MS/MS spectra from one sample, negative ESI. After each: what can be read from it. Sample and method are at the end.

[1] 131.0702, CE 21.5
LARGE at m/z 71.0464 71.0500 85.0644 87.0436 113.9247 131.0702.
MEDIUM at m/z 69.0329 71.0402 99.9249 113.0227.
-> Mass differences fit CH2O2 to 85.0644, C2H4O2 to 71.0500. The spectrum may be mixed. Retention 34.3 min.

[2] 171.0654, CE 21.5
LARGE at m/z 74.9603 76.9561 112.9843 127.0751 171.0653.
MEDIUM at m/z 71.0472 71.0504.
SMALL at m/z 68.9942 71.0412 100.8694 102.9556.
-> Mass differences fit CO2 to 127.0751. The spectrum may be mixed. Retention 34.6 min.

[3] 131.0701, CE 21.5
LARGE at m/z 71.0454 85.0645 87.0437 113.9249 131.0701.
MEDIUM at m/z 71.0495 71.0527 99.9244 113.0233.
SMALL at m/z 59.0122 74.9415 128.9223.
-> Mass differences fit CH2O2 to 85.0645. The spectrum may be mixed. Retention 35.0 min.

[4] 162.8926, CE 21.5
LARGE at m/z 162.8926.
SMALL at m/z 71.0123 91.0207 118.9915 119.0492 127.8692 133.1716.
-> Reads as inorganic or metal-containing ion. This scan alone may not settle the call. (p = 0.78) The spectrum may be mixed. Retention 35.1 min.

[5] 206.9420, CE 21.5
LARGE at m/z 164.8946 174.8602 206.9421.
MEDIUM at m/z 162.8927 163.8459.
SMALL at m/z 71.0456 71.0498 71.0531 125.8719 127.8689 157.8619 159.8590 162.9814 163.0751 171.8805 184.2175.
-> Reads as inorganic or metal-containing ion. (p = 0.80) The spectrum may be mixed. Retention 35.2 min.

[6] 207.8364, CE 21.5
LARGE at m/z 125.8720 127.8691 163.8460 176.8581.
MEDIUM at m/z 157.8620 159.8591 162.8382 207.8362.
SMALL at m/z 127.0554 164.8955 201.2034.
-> Reads as inorganic or metal-containing ion. (p = 0.80) The spectrum may be mixed. Retention 35.5 min.

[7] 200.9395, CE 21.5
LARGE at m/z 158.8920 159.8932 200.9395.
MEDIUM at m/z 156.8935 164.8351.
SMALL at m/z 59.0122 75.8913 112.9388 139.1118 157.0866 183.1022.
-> Reads as inorganic or metal-containing ion. (p = 0.80) The spectrum may be mixed. Retention 35.6 min.

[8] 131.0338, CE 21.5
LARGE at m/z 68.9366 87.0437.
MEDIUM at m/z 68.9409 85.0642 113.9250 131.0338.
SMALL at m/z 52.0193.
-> Mass differences fit CO2 to 87.0437. The spectrum may be mixed. Retention 35.9 min.

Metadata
Sample origin: Solanum lycopersicum
MS platform: Thermo Q Exactive Plus Orbitrap
Method: C30 reversed phase, negative mode
Treatment: control (no waterlogging)
Extract: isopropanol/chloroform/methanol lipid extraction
Material: roots
Strain: Moneymaker
Run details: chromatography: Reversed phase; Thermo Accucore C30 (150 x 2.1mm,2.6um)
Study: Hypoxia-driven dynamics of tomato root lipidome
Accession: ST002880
